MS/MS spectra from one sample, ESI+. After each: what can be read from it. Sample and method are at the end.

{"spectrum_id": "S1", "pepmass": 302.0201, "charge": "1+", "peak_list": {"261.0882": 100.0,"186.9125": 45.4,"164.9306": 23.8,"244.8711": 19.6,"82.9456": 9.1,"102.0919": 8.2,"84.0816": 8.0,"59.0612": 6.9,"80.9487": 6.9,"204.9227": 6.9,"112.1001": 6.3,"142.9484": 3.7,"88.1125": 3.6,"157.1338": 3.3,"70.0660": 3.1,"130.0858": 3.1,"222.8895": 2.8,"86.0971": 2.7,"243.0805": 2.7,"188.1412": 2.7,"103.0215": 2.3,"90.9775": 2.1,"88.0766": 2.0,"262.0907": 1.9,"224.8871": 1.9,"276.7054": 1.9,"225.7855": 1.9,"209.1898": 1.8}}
By mass alone: 84.0816 C5H10N+, 59.0612 C2H7N2+. No formula scored well. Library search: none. Elutes at 0.7 min.

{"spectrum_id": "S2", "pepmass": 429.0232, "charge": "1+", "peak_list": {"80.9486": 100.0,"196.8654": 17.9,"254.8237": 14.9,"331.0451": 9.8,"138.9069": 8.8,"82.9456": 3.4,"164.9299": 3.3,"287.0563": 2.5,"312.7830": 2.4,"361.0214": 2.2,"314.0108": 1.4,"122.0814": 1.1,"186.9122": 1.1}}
Reads as inorganic or metal-containing ion. Confidence 0.80. Elutes at 0.7 min.

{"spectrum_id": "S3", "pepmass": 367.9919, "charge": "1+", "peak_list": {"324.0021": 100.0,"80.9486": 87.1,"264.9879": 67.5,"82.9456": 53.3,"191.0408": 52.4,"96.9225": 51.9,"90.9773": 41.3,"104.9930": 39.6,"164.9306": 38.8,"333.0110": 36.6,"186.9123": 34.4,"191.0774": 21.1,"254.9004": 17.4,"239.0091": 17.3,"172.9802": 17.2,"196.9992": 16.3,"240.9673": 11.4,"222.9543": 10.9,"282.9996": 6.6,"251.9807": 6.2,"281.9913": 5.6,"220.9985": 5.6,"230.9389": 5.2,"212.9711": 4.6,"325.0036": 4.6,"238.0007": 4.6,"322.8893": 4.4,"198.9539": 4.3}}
Reads as inorganic or metal-containing ion. Confidence 0.80. Elutes at 0.7 min.

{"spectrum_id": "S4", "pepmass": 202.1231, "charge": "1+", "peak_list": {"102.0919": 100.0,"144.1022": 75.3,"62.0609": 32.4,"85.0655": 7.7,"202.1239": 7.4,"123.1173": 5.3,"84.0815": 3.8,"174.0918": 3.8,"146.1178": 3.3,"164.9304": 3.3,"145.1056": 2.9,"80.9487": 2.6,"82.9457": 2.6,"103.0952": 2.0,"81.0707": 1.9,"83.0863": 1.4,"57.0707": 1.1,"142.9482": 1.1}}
Likely formula C13H15NO ([M+H]+, ion C13H16NO+). This scan alone may not settle the call. Confidence 0.75. Elutes at 0.7 min.
Candidates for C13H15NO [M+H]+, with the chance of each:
6-ethoxy-2,4-dimethylquinoline, CCOc1ccc2nc(C)cc(C)c2c1 (0.24)
something else (0.76)
Assigned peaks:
62.0609 C2H8NO+
85.0655 C5H9O+
102.0919 C5H12NO+
202.1239 C13H16NO+ precursor

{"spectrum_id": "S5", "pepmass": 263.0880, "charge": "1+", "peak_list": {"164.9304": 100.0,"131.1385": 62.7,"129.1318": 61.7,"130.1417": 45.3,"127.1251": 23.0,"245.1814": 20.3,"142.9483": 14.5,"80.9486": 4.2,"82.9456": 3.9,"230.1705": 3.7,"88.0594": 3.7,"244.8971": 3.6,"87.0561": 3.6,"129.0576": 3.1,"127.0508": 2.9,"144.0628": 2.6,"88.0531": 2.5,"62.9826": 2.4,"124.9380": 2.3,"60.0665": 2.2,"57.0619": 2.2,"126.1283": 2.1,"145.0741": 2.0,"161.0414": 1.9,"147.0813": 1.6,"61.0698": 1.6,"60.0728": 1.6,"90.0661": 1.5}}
The ion is C9H15N2O7+. This scan alone may not settle the call. Much of the strong signal is not assigned to this ion. Elutes at 0.7 min.

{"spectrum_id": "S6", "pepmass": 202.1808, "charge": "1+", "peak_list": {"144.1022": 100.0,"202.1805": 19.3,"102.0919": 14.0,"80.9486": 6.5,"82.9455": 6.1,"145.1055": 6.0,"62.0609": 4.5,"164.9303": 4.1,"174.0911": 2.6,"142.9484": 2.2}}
[M+H]+ of C11H23NO2; best candidate, uncertain: 4-Hydroxy-1-(2-hydroxyethyl)-2,2,6,6-tetramethylpiperidine, CC1(C)CC(O)CC(C)(C)N1CCO. Confidence 0.67. Elutes at 0.7 min.
Candidates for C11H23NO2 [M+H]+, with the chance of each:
4-Hydroxy-1-(2-hydroxyethyl)-2,2,6,6-tetramethylpiperidine, CC1(C)CC(O)CC(C)(C)N1CCO (0.67)
1-hydroxy-2,2,6-trimethyl-6-propylpiperidin-4-ol, CCCC1(C)CC(O)CC(C)(C)N1O (0.06)
1-(2-hydroxyethyl)-2,2,5,5-tetramethylpiperidin-4-ol, CC1(C)CN(CCO)C(C)(C)CC1O (0.06)
something else (0.21)
Assigned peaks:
62.0609 C2H8NO+
102.0919 C5H12NO+
144.1022 C7H14NO2+ (C4H10 lost)
202.1805 C11H24NO2+ precursor

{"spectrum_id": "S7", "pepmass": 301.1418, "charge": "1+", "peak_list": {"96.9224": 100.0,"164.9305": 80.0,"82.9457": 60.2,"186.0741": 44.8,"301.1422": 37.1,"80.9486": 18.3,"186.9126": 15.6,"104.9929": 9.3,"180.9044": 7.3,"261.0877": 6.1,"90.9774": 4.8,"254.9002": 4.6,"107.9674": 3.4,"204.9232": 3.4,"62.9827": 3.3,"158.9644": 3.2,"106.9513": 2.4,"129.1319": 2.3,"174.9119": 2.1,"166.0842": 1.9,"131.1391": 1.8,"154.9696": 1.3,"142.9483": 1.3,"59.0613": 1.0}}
The ion is C16H22NaO4+. Another ion of the same compound would help confirm this. Much of the strong signal is not assigned to this ion. Elutes at 0.7 min.

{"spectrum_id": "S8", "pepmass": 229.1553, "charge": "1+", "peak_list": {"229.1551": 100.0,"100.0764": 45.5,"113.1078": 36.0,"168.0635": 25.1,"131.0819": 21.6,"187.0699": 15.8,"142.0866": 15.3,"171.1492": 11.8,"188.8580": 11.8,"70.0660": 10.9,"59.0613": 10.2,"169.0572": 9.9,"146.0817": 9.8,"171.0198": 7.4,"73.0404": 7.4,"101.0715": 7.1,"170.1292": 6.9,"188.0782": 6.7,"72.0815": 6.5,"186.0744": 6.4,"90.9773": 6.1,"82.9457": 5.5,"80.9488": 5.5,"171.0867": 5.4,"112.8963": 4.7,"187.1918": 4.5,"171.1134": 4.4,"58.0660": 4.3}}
Likely formula C11H20N2O3 ([M+H]+, ion C11H21N2O3+). This scan alone may not settle the call. Confidence 0.71. Elutes at 0.7 min.
Assigned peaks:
58.0660 C3H8N+
59.0613 C2H7N2+
70.0660 C4H8N+
72.0815 C4H10N+
73.0404 C2H5N2O+
100.0764 C5H10NO+
101.0715 C4H9N2O+
113.1078 C6H13N2+
131.0819 C5H11N2O2+ (C6H10O lost)
142.0866 C7H12NO2+ (C4H9NO lost)
146.0817 C6H12NO3+ (C5H9N lost)
171.1134 C8H15N2O2+ (C3H6O lost)
171.1492 C9H19N2O+ (C2H2O2 lost)
229.1551 C11H21N2O3+ precursor

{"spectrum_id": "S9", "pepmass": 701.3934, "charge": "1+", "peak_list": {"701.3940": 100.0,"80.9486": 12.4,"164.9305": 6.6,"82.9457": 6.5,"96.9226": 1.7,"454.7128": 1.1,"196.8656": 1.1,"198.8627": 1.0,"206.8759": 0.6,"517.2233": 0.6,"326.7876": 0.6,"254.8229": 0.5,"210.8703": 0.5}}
Best ion formula, uncertain: C30H62NaO16+. Another ion of the same compound would help confirm this. Elutes at 0.7 min.

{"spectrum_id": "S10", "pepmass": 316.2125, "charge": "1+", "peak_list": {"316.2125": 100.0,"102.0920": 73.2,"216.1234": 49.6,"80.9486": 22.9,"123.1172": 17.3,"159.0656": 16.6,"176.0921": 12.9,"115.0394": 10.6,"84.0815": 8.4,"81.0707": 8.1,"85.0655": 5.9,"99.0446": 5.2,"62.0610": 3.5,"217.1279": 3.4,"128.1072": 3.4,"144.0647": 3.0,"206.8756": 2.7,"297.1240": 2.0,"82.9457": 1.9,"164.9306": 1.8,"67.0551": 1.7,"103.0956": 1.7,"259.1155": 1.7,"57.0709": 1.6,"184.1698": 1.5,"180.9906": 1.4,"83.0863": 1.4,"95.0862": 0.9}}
Best ion formula, uncertain: C16H30NO5+. Confidence 0.59. Elutes at 0.7 min.
Candidates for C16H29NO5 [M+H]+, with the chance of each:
COC(=O)CCC(=O)OCCN1C(C)(C)CC(O)CC1(C)C (0.14)
C=C(CC(=O)OC)OOCCN1C(C)(C)CC(O)CC1(C)C (0.10)
CC1(C)CC(O)CC(C)(C)N1CCOC(=O)CCCC(=O)O (in silico) (0.05)
something else (0.71)
Assigned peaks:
62.0610 C2H8NO+
81.0707 C6H9+
84.0815 C5H10N+
85.0655 C5H9O+
99.0446 C5H7O2+
102.0920 C5H12NO+
115.0394 C5H7O3+
123.1172 C9H15+
128.1072 C7H14NO+
159.0656 C7H11O4+
176.0921 C7H14NO4+
216.1234 C10H18NO4+
316.2125 C16H30NO5+ precursor

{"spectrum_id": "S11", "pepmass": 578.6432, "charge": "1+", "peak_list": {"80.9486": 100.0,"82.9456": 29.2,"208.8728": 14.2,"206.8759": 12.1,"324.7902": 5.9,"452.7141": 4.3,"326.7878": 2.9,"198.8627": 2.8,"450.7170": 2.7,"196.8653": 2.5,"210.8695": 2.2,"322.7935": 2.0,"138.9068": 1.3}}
Reads as inorganic or metal-containing ion. Confidence 0.80. Elutes at 0.7 min.

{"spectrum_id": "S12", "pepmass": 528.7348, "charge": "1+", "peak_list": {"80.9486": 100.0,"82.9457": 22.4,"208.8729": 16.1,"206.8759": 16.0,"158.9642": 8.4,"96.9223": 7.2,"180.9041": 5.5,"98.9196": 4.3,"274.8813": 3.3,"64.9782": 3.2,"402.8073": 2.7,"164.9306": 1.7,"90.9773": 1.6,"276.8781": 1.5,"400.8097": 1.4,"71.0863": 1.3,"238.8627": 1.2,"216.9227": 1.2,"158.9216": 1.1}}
Reads as inorganic or metal-containing ion. Confidence 0.80. Elutes at 0.7 min.

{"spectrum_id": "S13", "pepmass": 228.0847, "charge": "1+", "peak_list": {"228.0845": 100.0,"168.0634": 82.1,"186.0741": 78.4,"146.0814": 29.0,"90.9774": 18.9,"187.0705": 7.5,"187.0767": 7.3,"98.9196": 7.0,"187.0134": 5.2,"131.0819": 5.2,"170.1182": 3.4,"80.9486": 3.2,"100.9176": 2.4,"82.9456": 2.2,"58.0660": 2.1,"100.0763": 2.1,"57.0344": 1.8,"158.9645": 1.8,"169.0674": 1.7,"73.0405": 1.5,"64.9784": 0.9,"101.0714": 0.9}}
Mass differences fit C2H2O to 186.0741, C2H4O2 to 168.0634. By mass alone: 146.0814 C6H12NO3+. Formula candidates: C8H15NNaO5+ (49% of fragment height). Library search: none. Elutes at 0.7 min.

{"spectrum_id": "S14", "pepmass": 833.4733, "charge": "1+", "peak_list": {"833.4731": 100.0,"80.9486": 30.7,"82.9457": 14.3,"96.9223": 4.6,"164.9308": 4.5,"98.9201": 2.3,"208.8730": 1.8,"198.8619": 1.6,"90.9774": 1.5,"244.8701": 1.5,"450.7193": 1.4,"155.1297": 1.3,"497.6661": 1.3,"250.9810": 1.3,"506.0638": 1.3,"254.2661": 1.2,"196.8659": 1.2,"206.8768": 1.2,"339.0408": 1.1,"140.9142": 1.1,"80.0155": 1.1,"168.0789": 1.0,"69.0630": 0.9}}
Best ion formula, uncertain: C36H74NaO19+. Another ion of the same compound would help confirm this. Elutes at 0.7 min.

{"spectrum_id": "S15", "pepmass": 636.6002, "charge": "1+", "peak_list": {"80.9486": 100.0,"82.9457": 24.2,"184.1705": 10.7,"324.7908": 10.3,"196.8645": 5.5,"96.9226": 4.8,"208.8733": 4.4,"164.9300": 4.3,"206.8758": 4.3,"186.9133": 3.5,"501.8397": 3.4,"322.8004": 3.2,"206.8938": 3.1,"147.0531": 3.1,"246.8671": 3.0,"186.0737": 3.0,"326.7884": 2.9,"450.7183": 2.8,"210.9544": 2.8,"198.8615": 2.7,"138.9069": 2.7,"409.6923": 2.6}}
Reads as inorganic or metal-containing ion. Confidence 0.80. Elutes at 0.8 min.

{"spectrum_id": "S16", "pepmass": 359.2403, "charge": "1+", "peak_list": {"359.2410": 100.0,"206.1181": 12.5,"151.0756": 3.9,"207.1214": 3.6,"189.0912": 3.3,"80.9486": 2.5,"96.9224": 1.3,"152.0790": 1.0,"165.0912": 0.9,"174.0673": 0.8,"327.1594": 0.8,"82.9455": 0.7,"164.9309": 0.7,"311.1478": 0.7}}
The ion is C17H36NaO6+. Another ion of the same compound would help confirm this. Elutes at 0.8 min.

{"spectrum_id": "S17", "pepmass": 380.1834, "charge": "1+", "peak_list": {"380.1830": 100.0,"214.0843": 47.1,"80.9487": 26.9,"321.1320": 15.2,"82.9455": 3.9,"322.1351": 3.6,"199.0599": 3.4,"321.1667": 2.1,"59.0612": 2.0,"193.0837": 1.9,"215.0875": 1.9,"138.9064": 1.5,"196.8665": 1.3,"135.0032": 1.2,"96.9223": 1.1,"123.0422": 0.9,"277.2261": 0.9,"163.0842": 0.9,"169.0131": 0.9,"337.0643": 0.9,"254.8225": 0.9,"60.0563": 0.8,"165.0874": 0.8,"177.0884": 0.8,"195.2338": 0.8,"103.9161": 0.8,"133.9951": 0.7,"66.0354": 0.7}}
[M+Na]+ of C21H27NO4; best candidate, uncertain: Laudanosine, COc1ccc(CC2c3cc(OC)c(OC)cc3CCN2C)cc1OC. Confidence 0.66. Elutes at 0.8 min.
Candidates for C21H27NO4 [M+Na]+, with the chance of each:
Laudanosine, COc1ccc(CC2c3cc(OC)c(OC)cc3CCN2C)cc1OC (0.66)
COc1cc2c(cc1OC)C(Cc1cccc(OC)c1OC)N(C)CC2 (0.05)
something else (0.29)
Assigned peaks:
193.0837 C9H14NaO3+
214.0843 C11H13NNaO2+
380.1830 C21H27NNaO4+ precursor

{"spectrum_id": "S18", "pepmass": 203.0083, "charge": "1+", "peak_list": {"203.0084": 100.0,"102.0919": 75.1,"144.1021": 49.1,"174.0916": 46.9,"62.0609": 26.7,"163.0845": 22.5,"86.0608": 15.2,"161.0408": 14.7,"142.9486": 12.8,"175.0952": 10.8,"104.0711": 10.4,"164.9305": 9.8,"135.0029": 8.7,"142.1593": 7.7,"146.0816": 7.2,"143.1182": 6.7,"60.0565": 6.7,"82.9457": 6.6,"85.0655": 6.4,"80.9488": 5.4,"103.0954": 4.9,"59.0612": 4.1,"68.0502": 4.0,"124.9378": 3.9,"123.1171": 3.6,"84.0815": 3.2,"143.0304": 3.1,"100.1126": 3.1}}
No formula scored well. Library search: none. Elutes at 0.8 min.

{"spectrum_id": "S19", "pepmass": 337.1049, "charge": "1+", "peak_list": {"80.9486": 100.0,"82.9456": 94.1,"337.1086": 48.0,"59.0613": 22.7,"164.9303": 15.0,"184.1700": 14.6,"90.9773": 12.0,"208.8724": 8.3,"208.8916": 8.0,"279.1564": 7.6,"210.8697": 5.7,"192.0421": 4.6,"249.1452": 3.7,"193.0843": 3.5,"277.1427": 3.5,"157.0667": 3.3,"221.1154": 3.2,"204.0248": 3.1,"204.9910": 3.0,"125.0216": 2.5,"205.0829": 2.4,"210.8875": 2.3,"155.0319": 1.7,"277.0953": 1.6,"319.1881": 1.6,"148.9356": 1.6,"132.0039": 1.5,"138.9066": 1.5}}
Best ion formula, uncertain: C18H18NaO5+. The call may need more than this one scan. Elutes at 0.8 min.

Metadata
Species: Homo sapiens
Study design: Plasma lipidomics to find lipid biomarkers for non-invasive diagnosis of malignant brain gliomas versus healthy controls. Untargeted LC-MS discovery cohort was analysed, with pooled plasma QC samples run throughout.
Extract: chloroform/methanol (2:1)
Method: positive mode (ESI+)
Material: plasma
Dataset: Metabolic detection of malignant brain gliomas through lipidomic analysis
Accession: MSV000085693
